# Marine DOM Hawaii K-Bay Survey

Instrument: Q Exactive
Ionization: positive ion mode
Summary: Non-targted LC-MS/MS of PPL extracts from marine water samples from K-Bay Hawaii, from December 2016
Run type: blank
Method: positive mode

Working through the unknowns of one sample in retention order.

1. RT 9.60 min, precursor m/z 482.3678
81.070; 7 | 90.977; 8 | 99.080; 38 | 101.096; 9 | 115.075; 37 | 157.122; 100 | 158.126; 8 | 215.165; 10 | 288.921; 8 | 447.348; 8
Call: C24H52NO8+; most likely C24H48O8 as [M+NH4]+. No structure assigned. Estimated probability 0.84.
Structure candidates for C24H48O8 [M+NH4]+, most likely first: C=CCOCC(C)OCC(C)OCC(C)OCC(C)OCC(C)OCC(C)OCC(C)O (in silico) 0.18; C=CCOC(C)COC(C)COC(C)COC(C)COC(C)COC(C)COC(C)CO (in silico) 0.03; something else 0.79
Assigned peaks: 215.165 C12H23O3+; 157.122 C9H17O2+; 115.075 C6H11O2+; 101.096 C6H13O+; 99.080 C6H11O+; 81.070 C6H9+

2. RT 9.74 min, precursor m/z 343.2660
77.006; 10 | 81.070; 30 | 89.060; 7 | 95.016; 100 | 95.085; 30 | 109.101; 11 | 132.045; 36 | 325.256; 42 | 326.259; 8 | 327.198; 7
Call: C20H39O2S+; most likely C20H38O2S as [M+H]+. No structure assigned. Estimated probability 0.72.
Structure candidates for C20H38O2S [M+H]+, most likely first: CCCCCC=CCC=CCCCCCCCCS(=O)CCO (in silico) 0.18; something else 0.82
Assigned peaks: 325.256 C20H37OS+ (H2O lost); 109.101 C8H13+; 95.085 C7H11+; 95.016 C2H7O2S+; 81.070 C6H9+; 77.006 C2H5OS+

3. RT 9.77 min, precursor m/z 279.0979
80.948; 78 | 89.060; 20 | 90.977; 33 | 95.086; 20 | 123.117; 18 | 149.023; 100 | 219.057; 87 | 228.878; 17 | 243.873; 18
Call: No confident formula. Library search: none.

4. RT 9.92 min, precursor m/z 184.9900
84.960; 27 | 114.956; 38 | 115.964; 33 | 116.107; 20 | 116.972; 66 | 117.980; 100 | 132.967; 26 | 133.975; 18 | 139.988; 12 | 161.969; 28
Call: Reads as inorganic or metal-containing ion. Estimated probability 0.80.

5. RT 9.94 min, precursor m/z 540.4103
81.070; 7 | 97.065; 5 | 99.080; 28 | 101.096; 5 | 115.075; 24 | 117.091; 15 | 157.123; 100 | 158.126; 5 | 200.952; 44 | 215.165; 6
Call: Ion formula probably C27H58NO9+. Estimated probability 0.51.
Assigned peaks: 215.165 C12H23O3+; 157.123 C9H17O2+; 117.091 C6H13O2+; 115.075 C6H11O2+; 101.096 C6H13O+; 99.080 C6H11O+; 97.065 C6H9O+; 81.070 C6H9+

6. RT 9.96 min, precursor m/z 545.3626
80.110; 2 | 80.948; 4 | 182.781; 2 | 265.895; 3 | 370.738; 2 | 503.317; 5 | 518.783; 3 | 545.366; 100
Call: Ion formula probably C27H54NaO9+. Another ion of the same compound would help confirm this.

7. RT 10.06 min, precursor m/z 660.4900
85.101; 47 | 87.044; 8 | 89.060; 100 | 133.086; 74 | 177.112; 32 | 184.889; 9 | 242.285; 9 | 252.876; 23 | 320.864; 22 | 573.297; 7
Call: Tentatively CCCCCCCCCCOCCOCCOCCOCCOCCOCCOCCOCCOCCOCCOCCO or a related isomer (C32H66O12, [M+NH4]+). Estimated probability 0.56.
Structure candidates for C32H66O12 [M+NH4]+, most likely first: CCCCCCCCCCOCCOCCOCCOCCOCCOCCOCCOCCOCCOCCOCCO 0.56; something else 0.44
Assigned peaks: 242.285 C16H36N+; 177.112 C8H17O4+; 133.086 C6H13O3+; 89.060 C4H9O2+; 87.044 C4H7O2+; 85.101 C6H13+

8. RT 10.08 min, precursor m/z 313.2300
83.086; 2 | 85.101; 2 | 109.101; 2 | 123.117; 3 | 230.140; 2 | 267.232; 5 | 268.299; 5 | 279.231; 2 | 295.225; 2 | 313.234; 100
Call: No confident formula. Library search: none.

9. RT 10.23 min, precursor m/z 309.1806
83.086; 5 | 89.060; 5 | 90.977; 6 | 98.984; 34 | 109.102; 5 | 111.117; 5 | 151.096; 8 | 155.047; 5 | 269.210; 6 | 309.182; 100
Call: Ion formula probably C19H26NaO2+. Another ion of the same compound would help confirm this. Estimated probability 0.77.
Assigned peaks: 309.182 C19H26NaO2+ (precursor); 155.047 C9H8NaO+ (C10H18O lost); 111.117 C8H15+ (C11H11NaO2 lost); 109.102 C8H13+; 83.086 C6H11+

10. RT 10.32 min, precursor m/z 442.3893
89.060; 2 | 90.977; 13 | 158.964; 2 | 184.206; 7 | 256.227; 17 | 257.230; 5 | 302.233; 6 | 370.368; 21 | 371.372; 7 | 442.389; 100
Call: Ion formula probably C26H52NO4+. Estimated probability 0.66.
Assigned peaks: 442.389 C26H52NO4+ (precursor); 370.368 C23H48NO2+ (C3H4O2 lost); 302.233 C16H32NO4+ (C10H20 lost); 256.227 C15H30NO2+ (C11H22O2 lost); 184.206 C12H26N+

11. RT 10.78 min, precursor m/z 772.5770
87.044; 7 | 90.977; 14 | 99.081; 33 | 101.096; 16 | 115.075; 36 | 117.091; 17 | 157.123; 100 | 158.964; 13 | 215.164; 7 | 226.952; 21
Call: Ion formula probably C39H82NO13+. Estimated probability 0.53.
Structure candidates for C39H78O13 [M+NH4]+, most likely first: C=CCOCC(C)OCC(C)OCC(C)OCC(C)OCC(C)OCC(C)OCC(C)OCC(C)OCC(C)OCC(C)OCC(C)OCC(C)O (in silico) 0.09; C=CCOC(C)COC(C)COC(C)COC(C)COC(C)COC(C)COC(C)COC(C)COC(C)COC(C)COC(C)COC(C)CO (in silico) 0.04; something else 0.87
Assigned peaks: 215.164 C12H23O3+; 157.123 C9H17O2+; 117.091 C6H13O2+; 115.075 C6H11O2+; 101.096 C6H13O+; 99.081 C6H11O+; 87.044 C4H7O2+

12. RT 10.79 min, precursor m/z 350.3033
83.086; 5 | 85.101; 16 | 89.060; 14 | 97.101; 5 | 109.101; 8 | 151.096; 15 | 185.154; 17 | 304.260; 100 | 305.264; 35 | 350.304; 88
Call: Mass differences fit C2H6O to 304.260. No confident formula. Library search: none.

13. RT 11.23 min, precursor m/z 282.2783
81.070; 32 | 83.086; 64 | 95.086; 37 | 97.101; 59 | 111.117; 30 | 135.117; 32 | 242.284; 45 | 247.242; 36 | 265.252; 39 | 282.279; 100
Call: Tentatively the lipid FA 18:1 amide (C18H35NO, [M+H]+). Estimated probability 0.52.
Assigned peaks: 282.279 C18H36NO+ (precursor); 265.252 C18H33O+ (NH3 lost); 247.242 C18H31+ (H2O + NH3 lost); 135.117 C10H15+ (C8H21NO lost); 111.117 C8H15+ (C10H21NO lost); 97.101 C7H13+ (C11H23NO lost); 95.086 C7H11+ (C11H25NO lost); 83.086 C6H11+ (C12H25NO lost); 81.070 C6H9+

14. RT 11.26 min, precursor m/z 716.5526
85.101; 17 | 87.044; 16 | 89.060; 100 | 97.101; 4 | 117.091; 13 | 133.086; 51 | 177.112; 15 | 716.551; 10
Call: Tentatively CCCCCCCCCCCCCCOCCOCCOCCOCCOCCOCCOCCOCCOCCOCCOCCO or a related isomer (C36H74O12, [M+NH4]+). Estimated probability 0.68.
Structure candidates for C36H74O12 [M+NH4]+, most likely first: CCCCCCCCCCCCCCOCCOCCOCCOCCOCCOCCOCCOCCOCCOCCOCCO 0.68; something else 0.32
Assigned peaks: 716.551 C36H78NO12+ (precursor); 177.112 C8H17O4+; 133.086 C6H13O3+; 117.091 C6H13O2+; 97.101 C7H13+; 89.060 C4H9O2+; 87.044 C4H7O2+; 85.101 C6H13+

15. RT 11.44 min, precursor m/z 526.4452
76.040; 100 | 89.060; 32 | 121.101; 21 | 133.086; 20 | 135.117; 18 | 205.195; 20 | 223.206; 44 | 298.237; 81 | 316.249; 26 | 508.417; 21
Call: C31H60NO5+; most likely C31H59NO5 as [M+H]+. No structure assigned. Class: Carboxylic acids and derivatives. Estimated probability 0.96.
Structure candidates for C31H59NO5 [M+H]+, most likely first: 2-(8-tetradecanoyloxypentadecanoylamino)acetic acid, CCCCCCCCCCCCCC(=O)OC(CCCCCCC)CCCCCCC(=O)NCC(=O)O 0.07; CC(C)CCCCCCCCCCC(=O)OC(CCCCCCCCCC(C)C)CC(=O)NCC(=O)O (in silico) 0.03; something else 0.90
Assigned peaks: 316.249 C17H34NO4+; 298.237 C17H32NO3+; 223.206 C15H27O+; 205.195 C15H25+; 135.117 C10H15+; 121.101 C9H13+; 76.040 C2H6NO2+

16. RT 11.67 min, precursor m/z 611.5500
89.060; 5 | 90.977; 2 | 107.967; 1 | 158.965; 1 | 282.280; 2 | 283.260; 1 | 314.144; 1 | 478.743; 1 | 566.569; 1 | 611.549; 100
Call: No confident formula. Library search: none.

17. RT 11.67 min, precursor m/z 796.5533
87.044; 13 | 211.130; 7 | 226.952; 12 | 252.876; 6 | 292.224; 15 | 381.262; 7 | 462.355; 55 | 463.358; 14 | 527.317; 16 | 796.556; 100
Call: Tentatively Rhizoleucinoside, CCCCCCCC(CC(=O)NC(CO)CC(C)C)OC(=O)CC(CCCCCCC)OC(=O)CC(CCCCCCC)OC1OC(C)C(O)C(O)C1O or a related isomer (C42H79NO11, [M+Na]+). Estimated probability 0.62.
Structure candidates for C42H79NO11 [M+Na]+, most likely first: Rhizoleucinoside, CCCCCCCC(CC(=O)NC(CO)CC(C)C)OC(=O)CC(CCCCCCC)OC(=O)CC(CCCCCCC)OC1OC(C)C(O)C(O)C1O 0.62; something else 0.38
Assigned peaks: 796.556 C42H79NNaO11+ (precursor); 527.317 C26H48NaO9+; 292.224 C16H31NNaO2+; 211.130 C10H20NaO3+; 87.044 C4H7O2+

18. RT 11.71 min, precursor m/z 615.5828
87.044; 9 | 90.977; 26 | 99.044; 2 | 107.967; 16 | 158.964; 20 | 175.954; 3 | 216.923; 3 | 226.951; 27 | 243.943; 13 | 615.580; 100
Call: Reads as inorganic or metal-containing ion. Estimated probability 0.80.

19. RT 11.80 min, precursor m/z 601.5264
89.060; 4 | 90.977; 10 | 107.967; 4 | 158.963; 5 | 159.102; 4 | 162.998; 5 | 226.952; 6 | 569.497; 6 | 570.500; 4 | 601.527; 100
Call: No confident formula. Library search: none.

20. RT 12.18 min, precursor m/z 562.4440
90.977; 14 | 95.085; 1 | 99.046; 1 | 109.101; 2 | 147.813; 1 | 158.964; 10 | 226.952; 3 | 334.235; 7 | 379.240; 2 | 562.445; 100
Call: No confident formula. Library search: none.

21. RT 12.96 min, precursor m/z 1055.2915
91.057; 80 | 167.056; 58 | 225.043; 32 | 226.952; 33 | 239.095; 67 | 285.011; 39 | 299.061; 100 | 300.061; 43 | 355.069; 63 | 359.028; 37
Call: Reads as siloxane background ion. Estimated probability 0.95.

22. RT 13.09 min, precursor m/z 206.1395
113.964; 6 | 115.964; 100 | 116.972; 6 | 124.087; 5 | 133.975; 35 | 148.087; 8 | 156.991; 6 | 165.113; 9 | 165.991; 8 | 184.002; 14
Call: The ion is C10H16N5+. Another ion of the same compound would help confirm this. Much of the strong signal is not assigned to this ion.

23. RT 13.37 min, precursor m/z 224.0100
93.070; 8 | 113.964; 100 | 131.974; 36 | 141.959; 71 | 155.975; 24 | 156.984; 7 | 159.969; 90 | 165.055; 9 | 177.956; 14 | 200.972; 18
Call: Reads as inorganic or metal-containing ion. Estimated probability 0.80.
